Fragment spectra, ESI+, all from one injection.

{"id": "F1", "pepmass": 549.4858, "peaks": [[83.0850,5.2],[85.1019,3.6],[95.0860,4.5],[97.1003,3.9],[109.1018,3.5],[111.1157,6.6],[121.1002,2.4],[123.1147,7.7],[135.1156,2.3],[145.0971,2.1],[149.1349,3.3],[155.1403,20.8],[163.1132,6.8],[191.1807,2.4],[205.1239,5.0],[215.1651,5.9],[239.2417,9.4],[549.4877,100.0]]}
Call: Low-mass fragments fit 111.1157 C8H15+, 97.1003 C7H13+, 83.0850 C6H11+. No formula scored well. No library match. RT 19.8 min.

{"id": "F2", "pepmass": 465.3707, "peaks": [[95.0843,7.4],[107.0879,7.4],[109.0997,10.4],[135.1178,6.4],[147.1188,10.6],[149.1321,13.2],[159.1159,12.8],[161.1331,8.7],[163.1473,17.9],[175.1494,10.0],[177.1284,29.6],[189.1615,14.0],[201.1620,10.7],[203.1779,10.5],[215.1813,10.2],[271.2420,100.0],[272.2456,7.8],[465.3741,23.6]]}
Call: Low-mass fragments fit 163.1473 C12H19+, 159.1159 C12H15+. No formula scored well. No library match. RT 19.8 min.

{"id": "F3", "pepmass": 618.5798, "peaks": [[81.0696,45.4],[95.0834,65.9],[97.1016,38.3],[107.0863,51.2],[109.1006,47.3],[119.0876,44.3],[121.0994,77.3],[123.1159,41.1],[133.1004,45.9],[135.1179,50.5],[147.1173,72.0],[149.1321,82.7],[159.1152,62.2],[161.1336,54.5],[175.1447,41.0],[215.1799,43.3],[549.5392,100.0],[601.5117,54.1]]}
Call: Low-mass fragments fit 109.1006 C8H13+, 81.0696 C6H9+. No formula scored well. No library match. RT 19.8 min.

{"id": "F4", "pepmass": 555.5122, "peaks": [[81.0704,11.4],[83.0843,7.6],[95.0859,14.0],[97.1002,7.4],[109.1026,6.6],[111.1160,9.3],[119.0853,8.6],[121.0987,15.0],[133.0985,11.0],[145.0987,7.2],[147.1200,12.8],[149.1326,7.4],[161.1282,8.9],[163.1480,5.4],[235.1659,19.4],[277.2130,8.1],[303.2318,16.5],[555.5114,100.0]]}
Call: Low-mass fragments fit 163.1480 C12H19+, 119.0853 C9H11+, 111.1160 C8H15+, 97.1002 C7H13+, 95.0859 C7H11+. No formula scored well. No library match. RT 19.8 min.

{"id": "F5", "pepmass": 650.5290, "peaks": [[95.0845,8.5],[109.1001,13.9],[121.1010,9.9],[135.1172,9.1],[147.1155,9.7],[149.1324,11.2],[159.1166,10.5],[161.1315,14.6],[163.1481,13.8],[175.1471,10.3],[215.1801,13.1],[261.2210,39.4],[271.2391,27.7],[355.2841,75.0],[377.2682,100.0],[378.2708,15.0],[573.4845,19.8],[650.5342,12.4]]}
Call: Low-mass fragments fit 163.1481 C12H19+, 159.1166 C12H15+, 109.1001 C8H13+, 95.0845 C7H11+. No formula scored well. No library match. RT 19.8 min.

{"id": "F6", "pepmass": 619.5286, "peaks": [[81.0705,19.9,"C6H9+"],[93.0693,15.4,"C7H9+"],[95.0871,26.6],[109.0993,21.0],[121.1004,13.7],[123.1152,15.7],[135.1172,20.7],[147.1163,23.5],[149.1326,29.1],[159.1161,16.0,"C12H15+"],[243.2060,17.4],[261.2181,80.1],[267.2660,15.2],[335.2556,63.1,"C21H35O3+"],[341.3037,100.0,"C21H41O3+"],[601.5140,63.5,"C39H69O4+ loss of H2O"],[602.5189,18.1],[619.5312,27.4,"C39H71O5+ precursor"]]}
Call: Ion formula probably C39H71O5+. RT 19.9 min.

{"id": "F7", "pepmass": 553.4372, "peaks": [[119.0838,34.8],[121.0993,40.6],[133.1003,31.6],[137.1323,24.3,"C10H17+"],[145.1006,34.9,"C11H13+"],[147.1173,29.9],[165.1262,24.5,"C11H17O+"],[177.1622,69.1,"C13H21+"],[203.1795,54.8,"C15H23+"],[205.1582,49.0,"C14H21O+"],[243.2102,30.2,"C18H27+"],[269.2253,44.7,"C20H29+"],[335.2722,60.8,"C25H35+"],[336.2399,26.8],[472.3649,44.7],[473.3714,44.6],[535.4288,24.8,"C40H55+ loss of H2O"],[553.4363,100.0,"C40H57O+ precursor"]]}
Call: Likely formula C40H56O ([M+H]+, ion C40H57O+). RT 19.9 min.
Possible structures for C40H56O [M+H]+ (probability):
- beta-Cryptoxanthin, CC(C=CC=C(C)C=CC1=C(C)CCCC1(C)C)=CC=CC=C(C)C=CC=C(C)C=CC1=C(C)CC(O)CC1(C)C: 0.08
- Mutatochrome, CC(C=CC=C(C)C=CC1=C(C)CCCC1(C)C)=CC=CC=C(C)C=CC=C(C)C1C=C2C(C)(C)CCCC2(C)O1: 0.05
- beta-carotene 5,6-epoxide, CC(C=CC=C(C)C=CC1=C(C)CCCC1(C)C)=CC=CC=C(C)C=CC=C(C)C=CC12OC1(C)CCCC2(C)C: 0.04
- something else: 0.83

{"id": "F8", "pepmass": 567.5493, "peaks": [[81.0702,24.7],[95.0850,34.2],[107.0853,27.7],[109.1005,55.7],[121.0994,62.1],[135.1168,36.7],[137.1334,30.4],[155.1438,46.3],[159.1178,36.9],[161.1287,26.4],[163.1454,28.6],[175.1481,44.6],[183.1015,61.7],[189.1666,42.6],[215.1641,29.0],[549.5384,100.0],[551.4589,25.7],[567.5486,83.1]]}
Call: Ion formula probably C40H71O+. RT 19.9 min.

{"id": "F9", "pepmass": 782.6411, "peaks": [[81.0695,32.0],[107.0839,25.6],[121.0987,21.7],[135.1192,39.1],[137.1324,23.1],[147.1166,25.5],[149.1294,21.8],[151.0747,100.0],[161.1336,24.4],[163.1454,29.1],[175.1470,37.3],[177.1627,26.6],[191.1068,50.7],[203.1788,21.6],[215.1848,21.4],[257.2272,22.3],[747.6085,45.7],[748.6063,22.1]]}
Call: Low-mass fragments fit 137.1324 C10H17+, 81.0695 C6H9+. No formula scored well. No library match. RT 20.0 min.

{"id": "F10", "pepmass": 740.6550, "peaks": [[93.0708,34.2],[95.0859,25.5,"C7H11+"],[107.0880,16.7],[109.1020,24.1],[121.1001,20.3],[135.1164,100.0],[137.1322,18.8,"C10H17+"],[149.1308,20.5],[159.1180,18.2],[161.1328,22.8],[175.1452,24.2],[189.1619,15.3],[203.1777,21.9,"C15H23+"],[215.1799,21.5],[229.1975,17.3],[407.3659,70.4,"C30H47+"],[425.3839,19.5],[687.6005,15.8]]}
Call: Ion formula probably C48H86NO4+. RT 20.0 min.

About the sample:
Source given for the study: eudicotyledons
Acquired on: Maxis II q-TOF
Preparation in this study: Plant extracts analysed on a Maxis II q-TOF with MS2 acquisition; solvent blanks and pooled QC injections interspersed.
Project: Various plant parts
Keywords: Euphorbia, LC-MS
